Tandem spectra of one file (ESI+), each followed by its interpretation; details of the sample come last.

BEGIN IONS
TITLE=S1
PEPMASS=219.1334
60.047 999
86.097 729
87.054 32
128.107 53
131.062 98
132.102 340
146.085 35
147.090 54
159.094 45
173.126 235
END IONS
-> Tentatively Serylleucine, CC(C)CC(NC(=O)C(N)CO)C(=O)O or a related isomer (C9H18N2O4, [M+H]+). Retention 2.3 min.

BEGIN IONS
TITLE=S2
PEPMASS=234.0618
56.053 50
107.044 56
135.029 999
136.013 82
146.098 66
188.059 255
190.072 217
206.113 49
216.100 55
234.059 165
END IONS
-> Losses from the precursor: CO2 to 190.072. Fragments with one fitting formula: 146.098 C10H12N+. Ranked ion formulas (unconfirmed): C9H16NO2S2+ 0.23; C8H12NO7+ 0.20. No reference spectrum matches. Retention 2.3 min.

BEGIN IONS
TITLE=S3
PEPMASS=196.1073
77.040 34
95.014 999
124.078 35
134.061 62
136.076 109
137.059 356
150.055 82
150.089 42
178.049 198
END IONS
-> Fragments with one fitting formula: 95.014 C5H3O2+. Ranked ion formulas (unconfirmed): C9H14N3O2+ 0.37. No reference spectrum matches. Retention 2.3 min.

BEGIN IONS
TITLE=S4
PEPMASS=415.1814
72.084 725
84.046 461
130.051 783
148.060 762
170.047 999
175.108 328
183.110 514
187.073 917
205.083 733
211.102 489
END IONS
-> Fragments with one fitting formula: 130.051 C5H8NO3+. No confident formula. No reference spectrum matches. Retention 2.3 min.

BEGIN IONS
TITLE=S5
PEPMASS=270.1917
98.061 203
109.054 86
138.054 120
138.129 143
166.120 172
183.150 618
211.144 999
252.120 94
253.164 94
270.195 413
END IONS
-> No confident formula. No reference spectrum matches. Retention 2.3 min.

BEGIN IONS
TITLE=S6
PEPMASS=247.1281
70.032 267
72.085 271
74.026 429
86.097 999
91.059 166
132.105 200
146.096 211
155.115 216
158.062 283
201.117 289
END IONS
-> Ion formula C10H19N2O5+; adduct and structure open. This scan alone may not settle the call. Some main peaks are unassigned, so the spectrum may be mixed. Retention 2.3 min.

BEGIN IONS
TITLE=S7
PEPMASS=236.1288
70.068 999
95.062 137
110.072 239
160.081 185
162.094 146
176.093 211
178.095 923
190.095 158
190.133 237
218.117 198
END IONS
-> No confident formula. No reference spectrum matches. Retention 2.3 min.

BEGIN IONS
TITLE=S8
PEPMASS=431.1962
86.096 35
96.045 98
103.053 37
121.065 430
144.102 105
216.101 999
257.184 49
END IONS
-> Ion formula probably C26H27N2O4+. Retention 2.3 min.

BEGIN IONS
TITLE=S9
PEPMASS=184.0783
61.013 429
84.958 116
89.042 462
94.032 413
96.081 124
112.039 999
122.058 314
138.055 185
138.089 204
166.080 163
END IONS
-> Fragments with one fitting formula: 96.081 C6H10N+. No confident formula. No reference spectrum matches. Retention 2.3 min.

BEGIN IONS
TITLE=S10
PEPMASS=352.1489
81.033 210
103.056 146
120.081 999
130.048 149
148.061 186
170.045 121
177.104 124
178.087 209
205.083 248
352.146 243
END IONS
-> C16H22N3O6+; most likely C16H21N3O6 as [M+H]+. No structure assigned. (p = 0.74). Retention 2.3 min.
Peak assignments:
- 81.033 = C5H5O+
- 120.081 = C8H10N+
- 148.061 = C5H10NO4+
- 170.045 = C7H8NO4+
- 178.087 = C10H12NO2+
- 205.083 = C7H13N2O5+
Ranked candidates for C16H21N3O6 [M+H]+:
- Phe-Gly-Glu, NC(Cc1ccccc1)C(=O)NCC(=O)NC(CCC(=O)O)C(=O)O, p=0.38
- Gly-Phe-Glu, NCC(=O)NC(Cc1ccccc1)C(=O)NC(CCC(=O)O)C(=O)O, p=0.07
- Phe-Glu-Gly, NC(Cc1ccccc1)C(=O)NC(CCC(=O)O)C(=O)NCC(=O)O, p=0.06
- not listed, p=0.49

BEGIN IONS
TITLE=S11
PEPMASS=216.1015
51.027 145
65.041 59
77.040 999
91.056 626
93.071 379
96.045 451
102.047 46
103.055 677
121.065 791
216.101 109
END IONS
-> Ion formula C13H14NO2+; adduct and structure open. (p = 1.00). Retention 2.3 min.
Peak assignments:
- 91.056 = C7H7+
- 93.071 = C7H9+
- 96.045 = C5H6NO+
- 103.055 = C8H7+
- 121.065 = C8H9O+ (C5H5NO lost)
- 216.101 = C13H14NO2+ precursor

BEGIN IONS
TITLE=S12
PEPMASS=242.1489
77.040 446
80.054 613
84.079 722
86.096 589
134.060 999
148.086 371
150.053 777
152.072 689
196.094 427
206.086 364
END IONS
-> Fragments with one fitting formula: 86.096 C5H12N+. No confident formula. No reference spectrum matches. Retention 2.3 min.

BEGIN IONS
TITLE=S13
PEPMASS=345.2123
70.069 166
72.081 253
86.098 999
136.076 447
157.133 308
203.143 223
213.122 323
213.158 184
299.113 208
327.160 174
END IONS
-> Fragments with one fitting formula: 72.081 C4H10N+. No confident formula. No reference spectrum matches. Retention 2.4 min.

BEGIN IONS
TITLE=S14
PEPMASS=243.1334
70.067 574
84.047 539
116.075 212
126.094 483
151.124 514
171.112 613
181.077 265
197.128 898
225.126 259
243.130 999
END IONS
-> Losses from the precursor: CH2O2 to 197.128. Fragments with one fitting formula: 151.124 C9H15N2+. No confident formula. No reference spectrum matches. Retention 2.3 min.

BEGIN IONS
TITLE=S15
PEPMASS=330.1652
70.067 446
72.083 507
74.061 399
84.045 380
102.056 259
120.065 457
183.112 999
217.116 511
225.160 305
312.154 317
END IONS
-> Ion formula C14H24N3O6+; adduct and structure open. This scan alone may not settle the call. Retention 2.3 min.

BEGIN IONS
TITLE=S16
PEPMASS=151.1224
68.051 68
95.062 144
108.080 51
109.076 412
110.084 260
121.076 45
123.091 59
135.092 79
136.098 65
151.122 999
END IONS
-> Losses from the precursor: C2H4 to 123.091, C3H6 to 109.076. Fragments with one fitting formula: 121.076 C7H9N2+, 109.076 C6H9N2+. No confident formula. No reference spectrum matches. Retention 2.3 min.

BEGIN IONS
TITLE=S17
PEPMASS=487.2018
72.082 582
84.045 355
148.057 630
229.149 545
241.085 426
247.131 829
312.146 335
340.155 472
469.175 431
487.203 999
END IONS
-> Fragments with one fitting formula: 84.045 C4H6NO+. No confident formula. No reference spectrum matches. Retention 2.3 min.

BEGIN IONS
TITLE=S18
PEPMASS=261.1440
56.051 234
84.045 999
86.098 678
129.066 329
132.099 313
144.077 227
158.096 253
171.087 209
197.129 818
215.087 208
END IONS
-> C11H21N2O5+; most likely C11H20N2O5 as [M+H]+. No structure assigned. Class: Carboxylic acids and derivatives. (p = 0.77). Retention 2.3 min.
Peak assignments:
- 56.051 = C3H6N+
- 84.045 = C4H6NO+
- 86.098 = C5H12N+
- 129.066 = C5H9N2O2+
- 197.129 = C10H17N2O2+ (CH2O2 + H2O lost)

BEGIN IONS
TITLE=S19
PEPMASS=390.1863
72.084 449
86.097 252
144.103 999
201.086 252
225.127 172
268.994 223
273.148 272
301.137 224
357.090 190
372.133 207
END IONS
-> Fragments with one fitting formula: 144.103 C7H14NO2+, 86.097 C5H12N+. No confident formula. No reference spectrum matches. Retention 2.3 min.

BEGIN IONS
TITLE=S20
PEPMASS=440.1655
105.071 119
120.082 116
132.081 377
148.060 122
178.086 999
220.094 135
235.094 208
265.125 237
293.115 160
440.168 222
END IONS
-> Fragments with one fitting formula: 132.081 C9H10N+, 120.082 C8H10N+. No confident formula. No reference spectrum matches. Retention 2.4 min.

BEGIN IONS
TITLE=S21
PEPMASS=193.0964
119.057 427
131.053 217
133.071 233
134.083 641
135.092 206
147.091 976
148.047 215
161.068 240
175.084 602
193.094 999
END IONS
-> Losses from the precursor: CH2O2 to 147.091. No confident formula. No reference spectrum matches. Retention 2.4 min.

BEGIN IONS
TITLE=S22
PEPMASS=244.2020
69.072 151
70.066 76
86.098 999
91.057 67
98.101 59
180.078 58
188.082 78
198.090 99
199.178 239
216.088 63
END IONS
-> C12H26N3O2+; most likely C12H25N3O2 as [M+H]+. No structure assigned. Class: Carboxylic acids and derivatives. (p = 0.86). Retention 2.4 min.
Peak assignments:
- 70.066 = C4H8N+
- 86.098 = C5H12N+

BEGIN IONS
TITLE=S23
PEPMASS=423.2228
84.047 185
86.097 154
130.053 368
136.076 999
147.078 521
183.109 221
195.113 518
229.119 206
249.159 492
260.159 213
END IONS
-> Ion formula probably C20H31N4O6+. This spectrum alone may not be enough to confirm it. (p = 0.58). Retention 2.4 min.
Peak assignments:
- 86.097 = C5H12N+
- 130.053 = C8H6N2+•
- 136.076 = C8H10NO+
- 147.078 = C5H11N2O3+
- 183.109 = C4H15N4O4+
- 195.113 = C10H15N2O2+
- 229.119 = C10H17N2O4+
- 249.159 = C14H21N2O2+
Ranked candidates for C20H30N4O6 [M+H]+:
- Ile-Gln-Tyr, CCC(C)C(N)C(=O)NC(CCC(N)=O)C(=O)NC(Cc1ccc(O)cc1)C(=O)O, p=0.12
- not listed, p=0.88

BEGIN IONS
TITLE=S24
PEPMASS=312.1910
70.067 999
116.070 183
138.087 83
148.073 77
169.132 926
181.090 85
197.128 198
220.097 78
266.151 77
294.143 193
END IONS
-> Ion formula C15H26N3O4+; adduct and structure open. Some main peaks are unassigned, so the spectrum may be mixed. Retention 2.4 min.

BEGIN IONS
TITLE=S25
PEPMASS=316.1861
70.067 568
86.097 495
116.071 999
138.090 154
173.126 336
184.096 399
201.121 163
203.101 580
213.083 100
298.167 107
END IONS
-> Ion formula C14H26N3O5+; adduct and structure open. This scan alone may not settle the call. Retention 2.3 min.

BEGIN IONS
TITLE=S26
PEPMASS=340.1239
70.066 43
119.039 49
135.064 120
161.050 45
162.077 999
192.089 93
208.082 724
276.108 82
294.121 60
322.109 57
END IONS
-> C13H18N5O6+; most likely C13H17N5O6 as [M+H]+. No structure assigned. Class: Purine nucleosides. (p = 0.74). Retention 2.3 min.
Peak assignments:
- 70.066 = C4H8N+
- 192.089 = C8H10N5O+
- 294.121 = C12H16N5O4+ (CH2O2 lost)
Ranked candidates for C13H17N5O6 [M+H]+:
- Loxoribine, C=CCn1c(=O)n(C2OC(CO)C(O)C2O)c2nc(N)nc(O)c21, p=0.10
- O=C(O)CNCc1ncnc2c1ncn2C1OC(CO)C(O)C1O, p=0.03
- not listed, p=0.87

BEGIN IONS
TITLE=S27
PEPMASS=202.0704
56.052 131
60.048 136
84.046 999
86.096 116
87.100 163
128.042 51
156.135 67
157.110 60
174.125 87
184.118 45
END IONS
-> Ion formula probably C8H12NO5+. Class: Carboxylic acids and derivatives. (p = 0.54). Retention 2.4 min.
Peak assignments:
- 84.046 = C4H6NO+
- 86.096 = C5H12N+

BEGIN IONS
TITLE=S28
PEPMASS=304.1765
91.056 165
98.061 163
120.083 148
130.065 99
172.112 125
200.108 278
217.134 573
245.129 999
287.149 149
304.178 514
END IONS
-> [M+H]+ of C15H21N5O2; probably N=C(N)NCCCC1NC(=O)C(Cc2ccccc2)NC1=O or a near isomer. Class: Carboxylic acids and derivatives. (p = 0.72). Retention 2.4 min.
Peak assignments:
- 91.056 = C7H7+
- 98.061 = C5H8NO+
- 130.065 = C9H8N+
- 172.112 = C12H14N+
- 200.108 = C13H14NO+
- 217.134 = C13H17N2O+ (C2H5N3O lost)
- 245.129 = C14H17N2O2+ (CH5N3 lost)
- 287.149 = C15H19N4O2+ (NH3 lost)
- 304.178 = C15H22N5O2+ precursor
Ranked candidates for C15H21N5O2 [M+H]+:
- N=C(N)NCCCC1NC(=O)C(Cc2ccccc2)NC1=O, p=0.72
- not listed, p=0.28

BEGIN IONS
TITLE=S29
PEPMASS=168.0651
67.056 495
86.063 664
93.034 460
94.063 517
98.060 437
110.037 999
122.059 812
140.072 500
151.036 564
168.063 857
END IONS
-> Losses from the precursor: CO to 140.072, CH2O2 to 122.059, C2H5NO2 to 93.034. Fragments with one fitting formula: 140.072 C7H10NO2+. No confident formula. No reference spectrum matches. Retention 2.3 min.

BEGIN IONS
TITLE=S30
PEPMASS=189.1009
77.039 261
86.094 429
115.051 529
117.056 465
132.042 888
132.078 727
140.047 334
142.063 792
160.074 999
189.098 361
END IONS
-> Ion formula probably C11H13N2O+. This scan alone may not settle the call. Some main peaks are unassigned, so the spectrum may be mixed. Retention 2.3 min.

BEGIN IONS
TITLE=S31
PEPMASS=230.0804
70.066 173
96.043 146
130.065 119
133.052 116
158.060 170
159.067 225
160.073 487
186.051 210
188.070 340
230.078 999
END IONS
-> Losses from the precursor: C2H2O to 188.070. Fragments with one fitting formula: 130.065 C9H8N+, 70.066 C4H8N+. No confident formula. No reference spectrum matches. Retention 2.3 min.

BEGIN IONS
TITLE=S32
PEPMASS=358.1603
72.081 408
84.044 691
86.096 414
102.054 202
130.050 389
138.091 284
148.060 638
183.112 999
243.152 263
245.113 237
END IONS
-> C15H24N3O7+; most likely C15H23N3O7 as [M+H]+. No structure assigned. (p = 0.82). Retention 2.3 min.
Peak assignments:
- 72.081 = C4H10N+
- 84.044 = C4H6NO+
- 86.096 = C5H12N+
- 130.050 = C5H8NO3+
- 138.091 = C8H12NO+
- 148.060 = C5H10NO4+
- 183.112 = C9H15N2O2+
- 245.113 = C10H17N2O5+

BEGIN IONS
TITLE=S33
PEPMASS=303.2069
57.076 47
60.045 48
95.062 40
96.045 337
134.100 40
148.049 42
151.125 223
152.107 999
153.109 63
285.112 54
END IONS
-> The ion at 152.107 would be the monomer if this is a proton-bound dimer. Ranked ion formulas (unconfirmed): C18H27N2O2+ 0.20. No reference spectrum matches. Retention 2.3 min.

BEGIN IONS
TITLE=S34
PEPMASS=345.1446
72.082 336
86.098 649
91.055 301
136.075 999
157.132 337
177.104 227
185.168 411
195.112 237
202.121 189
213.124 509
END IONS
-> Ion formula C18H21N2O5+; adduct and structure open. This scan alone may not settle the call. Retention 2.3 min.

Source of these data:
Source given for the study: vinegar
Instrument: Agilent 5977B,  TripleTOF5600
Material: commercial vinegar
Dataset: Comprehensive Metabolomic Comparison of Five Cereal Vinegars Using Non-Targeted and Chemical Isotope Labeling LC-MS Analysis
Keywords: GC-MS, LC-MS
